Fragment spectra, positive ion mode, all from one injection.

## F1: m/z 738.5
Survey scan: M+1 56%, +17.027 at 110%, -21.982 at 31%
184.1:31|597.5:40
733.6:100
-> Ion formula probably C42H77NO7P+. It comes off at 129 s.

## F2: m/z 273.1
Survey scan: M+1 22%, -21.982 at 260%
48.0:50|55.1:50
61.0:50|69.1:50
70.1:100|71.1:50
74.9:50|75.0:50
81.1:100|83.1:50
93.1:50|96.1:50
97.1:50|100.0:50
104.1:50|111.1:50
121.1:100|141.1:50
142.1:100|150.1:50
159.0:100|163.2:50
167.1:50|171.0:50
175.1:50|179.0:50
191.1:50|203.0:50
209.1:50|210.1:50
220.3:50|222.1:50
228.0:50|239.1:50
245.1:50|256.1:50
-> Ion formula probably C14H13N2O2S+. A better scan would help confirm this. It comes off at 122 s.

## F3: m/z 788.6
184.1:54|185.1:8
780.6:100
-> Ion formula probably C43H83NO9P+. A better scan would help confirm this. It comes off at 127 s.

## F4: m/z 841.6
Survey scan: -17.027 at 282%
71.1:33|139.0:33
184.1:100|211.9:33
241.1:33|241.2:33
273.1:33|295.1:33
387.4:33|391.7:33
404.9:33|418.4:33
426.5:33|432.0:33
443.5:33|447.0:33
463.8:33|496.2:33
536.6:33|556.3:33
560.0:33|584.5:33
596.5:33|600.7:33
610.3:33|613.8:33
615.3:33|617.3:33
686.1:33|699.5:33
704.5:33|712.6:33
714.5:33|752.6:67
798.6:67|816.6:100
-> Ion formula probably C47H90N2O8P+. Another ion of the same compound would help confirm this. It comes off at 114 s.

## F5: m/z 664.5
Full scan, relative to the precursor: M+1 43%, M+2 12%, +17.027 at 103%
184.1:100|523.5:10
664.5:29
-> Ion formula C36H75NO7P+; adduct and structure open. A better scan would help confirm this. It comes off at 114 s.

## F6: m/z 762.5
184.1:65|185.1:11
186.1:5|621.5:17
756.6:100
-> Ion formula probably C44H77NO7P+. It comes off at 129 s.

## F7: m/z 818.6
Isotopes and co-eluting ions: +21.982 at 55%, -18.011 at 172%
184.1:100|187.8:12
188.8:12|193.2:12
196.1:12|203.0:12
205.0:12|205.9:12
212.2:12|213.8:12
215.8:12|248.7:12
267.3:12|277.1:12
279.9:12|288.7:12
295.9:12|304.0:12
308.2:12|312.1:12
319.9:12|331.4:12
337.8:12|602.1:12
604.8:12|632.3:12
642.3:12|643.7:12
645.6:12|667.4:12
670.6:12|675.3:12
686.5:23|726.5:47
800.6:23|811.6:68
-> Ion formula probably C45H89NO9P+. Another ion of the same compound would help confirm this. It comes off at 112 s.

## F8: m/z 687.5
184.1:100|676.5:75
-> Ion formula probably C37H72N2O7P+. (p = 0.63) The spectrum may be mixed. It comes off at 114 s.

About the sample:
Species: Homo sapiens
Mass spectrometer: ABI Sciex 6600 TripleTOF
Study design: Untargeted metabolomics of MCF-7 breast cancer cells comparing control cells with YEATS4 knockdown cells. The study tests how this histone crotonylation reader affects fatty acid metabolism. Pooled QC samples were also run.
Genotype: wild type
Strain: MCF-7
Material: breast cancer cells
This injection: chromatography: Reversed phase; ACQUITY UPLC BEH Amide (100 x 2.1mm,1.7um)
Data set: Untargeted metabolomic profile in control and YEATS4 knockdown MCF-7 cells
